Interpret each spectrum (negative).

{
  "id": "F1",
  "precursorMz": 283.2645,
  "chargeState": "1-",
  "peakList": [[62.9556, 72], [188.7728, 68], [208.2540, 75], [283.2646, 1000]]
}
The ion is C18H35O2-. RT = 19.9 min Energy setting: 77.

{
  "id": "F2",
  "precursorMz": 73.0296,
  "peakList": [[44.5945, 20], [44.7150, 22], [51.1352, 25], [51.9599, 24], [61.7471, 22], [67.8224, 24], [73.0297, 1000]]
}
The ion is C3H5O2-. A better scan would help confirm this. RT = 20.0 min Energy setting: 77.

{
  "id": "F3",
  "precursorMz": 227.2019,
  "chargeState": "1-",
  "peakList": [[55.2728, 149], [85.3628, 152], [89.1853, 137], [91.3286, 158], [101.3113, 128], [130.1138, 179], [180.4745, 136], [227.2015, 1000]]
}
The ion is C14H27O2-. A better scan would help confirm this. Some main peaks are unassigned, so the spectrum may be mixed. RT = 19.9 min Energy setting: 77.

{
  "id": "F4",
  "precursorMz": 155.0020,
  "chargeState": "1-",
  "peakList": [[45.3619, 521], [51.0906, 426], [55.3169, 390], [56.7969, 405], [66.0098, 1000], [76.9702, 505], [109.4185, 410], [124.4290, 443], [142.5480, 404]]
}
Ion formula probably C3H7O5S-. A better scan would help confirm this. Some main peaks are unassigned, so the spectrum may be mixed. RT = 19.9 min Energy setting: 77.

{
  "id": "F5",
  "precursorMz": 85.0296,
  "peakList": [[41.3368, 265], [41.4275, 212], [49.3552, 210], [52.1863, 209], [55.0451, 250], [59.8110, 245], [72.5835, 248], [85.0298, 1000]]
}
Ion formula probably C4H5O2-. A better scan would help confirm this. Some main peaks are unassigned, so the spectrum may be mixed. RT = 20.0 min Energy setting: 77.

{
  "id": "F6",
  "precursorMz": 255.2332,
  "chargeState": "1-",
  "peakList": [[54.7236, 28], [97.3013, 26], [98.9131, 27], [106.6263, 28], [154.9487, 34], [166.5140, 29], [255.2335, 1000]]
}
The ion is C16H31O2-. A better scan would help confirm this. RT = 19.9 min Energy setting: 77.

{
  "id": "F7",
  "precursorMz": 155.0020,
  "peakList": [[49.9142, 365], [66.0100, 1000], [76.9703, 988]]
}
Ion formula probably C3H7O5S-. A better scan would help confirm this. RT = 20.0 min Energy setting: 77.

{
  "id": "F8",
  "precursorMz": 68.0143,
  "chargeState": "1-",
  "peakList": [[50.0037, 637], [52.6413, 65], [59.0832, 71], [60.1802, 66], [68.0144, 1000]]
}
Ion C3H2NO-, likely [M-H]- of C3H3NO; structure open. A better scan would help confirm this. RT = 19.9 min Energy setting: 77.
Structure candidates for C3H3NO [M-H]-, most likely first: 2-aminocycloprop-2-en-1-one, Nc1cc1=O 12%; Propiolamide, C#CC(N)=O 5%; 2-hydroxyprop-2-enenitrile, C=C(O)C#N 3%; not listed 80%
Assigned peaks: 50.0037: C3N- loss of H2O; 68.0144: C3H2NO- precursor

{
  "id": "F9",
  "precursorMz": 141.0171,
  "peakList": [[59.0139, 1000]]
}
The ion is C4H6NaO4-. Another ion of the same compound would help confirm this. RT = 19.9 min Energy setting: 77.
Assigned peaks: 59.0139: C2H3O2- loss of C2H3NaO2

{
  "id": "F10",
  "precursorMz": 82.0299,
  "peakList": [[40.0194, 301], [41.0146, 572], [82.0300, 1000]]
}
The ion is C4H4NO-. Possibly formed in the source. The spectrum may be mixed. RT = 19.9 min Energy setting: 77.

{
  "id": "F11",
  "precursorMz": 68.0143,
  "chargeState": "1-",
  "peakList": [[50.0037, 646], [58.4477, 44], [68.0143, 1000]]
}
Ion C3H2NO-, likely [M-H]- of C3H3NO; structure open. A better scan would help confirm this. RT = 19.9 min Energy setting: 77.
Assigned peaks: 50.0037: C3N- loss of H2O; 68.0143: C3H2NO- precursor

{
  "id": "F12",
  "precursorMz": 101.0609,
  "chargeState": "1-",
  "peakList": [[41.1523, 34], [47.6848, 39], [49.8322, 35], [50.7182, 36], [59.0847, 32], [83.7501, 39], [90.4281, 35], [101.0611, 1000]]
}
The ion is C5H9O2-. A better scan would help confirm this. RT = 19.9 min Energy setting: 77.

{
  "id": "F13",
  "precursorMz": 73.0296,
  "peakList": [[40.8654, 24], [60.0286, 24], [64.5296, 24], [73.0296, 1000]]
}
The ion is C3H5O2-. A better scan would help confirm this. RT = 19.9 min Energy setting: 77.

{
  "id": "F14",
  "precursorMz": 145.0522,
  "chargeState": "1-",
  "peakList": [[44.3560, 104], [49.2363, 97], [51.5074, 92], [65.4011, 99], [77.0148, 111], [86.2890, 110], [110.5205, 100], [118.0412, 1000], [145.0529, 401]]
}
Ion C7H5N4-, likely [M-H]- of C7H6N4; structure open. RT = 19.9 min Energy setting: 77.
Assigned peaks: 77.0148: C4HN2- loss of C3H4N2; 118.0412: C6H4N3- loss of HCN; 145.0529: C7H5N4- precursor

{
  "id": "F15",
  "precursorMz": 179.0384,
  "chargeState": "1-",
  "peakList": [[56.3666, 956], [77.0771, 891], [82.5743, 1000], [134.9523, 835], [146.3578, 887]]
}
The ion is C6H11O4S-. A better scan would help confirm this. Some main peaks are unassigned, so the spectrum may be mixed. RT = 19.9 min Energy setting: 77.

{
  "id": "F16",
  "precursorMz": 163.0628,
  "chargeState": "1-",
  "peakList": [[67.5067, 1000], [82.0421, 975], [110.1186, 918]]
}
The ion is C7H7N4O-. A better scan would help confirm this. Some main peaks are unassigned, so the spectrum may be mixed. RT = 20.0 min Energy setting: 77.

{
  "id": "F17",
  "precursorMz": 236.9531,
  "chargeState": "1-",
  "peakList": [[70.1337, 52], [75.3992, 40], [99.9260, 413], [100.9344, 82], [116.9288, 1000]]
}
Reads as inorganic or metal-containing ion. A better scan would help confirm this. RT = 20.0 min Energy setting: 77.

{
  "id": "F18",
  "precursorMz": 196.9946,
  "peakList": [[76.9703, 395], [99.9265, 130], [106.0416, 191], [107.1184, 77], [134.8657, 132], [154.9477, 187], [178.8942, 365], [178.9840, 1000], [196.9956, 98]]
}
Reads as inorganic or metal-containing ion. RT = 19.9 min Energy setting: 77.

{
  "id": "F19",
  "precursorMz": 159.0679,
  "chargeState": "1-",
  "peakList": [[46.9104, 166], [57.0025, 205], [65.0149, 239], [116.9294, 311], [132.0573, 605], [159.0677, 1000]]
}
Ion C8H7N4-, likely [M-H]- of C8H8N4; structure open. RT = 20.0 min Energy setting: 77.
Assigned peaks: 65.0149: C3HN2- loss of C5H6N2; 132.0573: C7H6N3- loss of HCN; 159.0677: C8H7N4- precursor

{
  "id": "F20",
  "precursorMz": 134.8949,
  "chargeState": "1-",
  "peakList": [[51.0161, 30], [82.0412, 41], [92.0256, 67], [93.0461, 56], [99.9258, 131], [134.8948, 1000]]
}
Reads as inorganic or metal-containing ion. A better scan would help confirm this. The spectrum may be mixed. RT = 19.9 min Energy setting: 77.

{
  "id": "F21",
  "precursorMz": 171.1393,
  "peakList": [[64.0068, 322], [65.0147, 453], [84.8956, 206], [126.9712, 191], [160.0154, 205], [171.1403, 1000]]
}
The ion is C10H19O2-. The spectrum may be mixed. RT = 19.9 min Energy setting: 77.

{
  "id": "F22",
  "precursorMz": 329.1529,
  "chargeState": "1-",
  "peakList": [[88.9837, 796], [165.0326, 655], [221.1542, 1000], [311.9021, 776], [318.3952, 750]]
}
Ion formula probably C17H26ClO4-. Some main peaks are unassigned, so the spectrum may be mixed. RT = 19.9 min Energy setting: 77.

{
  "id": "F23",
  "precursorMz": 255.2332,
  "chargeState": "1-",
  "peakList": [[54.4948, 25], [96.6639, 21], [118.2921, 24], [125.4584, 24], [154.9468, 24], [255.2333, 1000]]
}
The ion is C16H31O2-. A better scan would help confirm this. RT = 20.0 min Energy setting: 77.

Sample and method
Species: Escherichia coli
Instrument: Thermo Orbitrap Exploris 240
Material: bacterial cell pellet
Time: 4 h
Strain: clinical isolate
Dose: 4x MIC
Study: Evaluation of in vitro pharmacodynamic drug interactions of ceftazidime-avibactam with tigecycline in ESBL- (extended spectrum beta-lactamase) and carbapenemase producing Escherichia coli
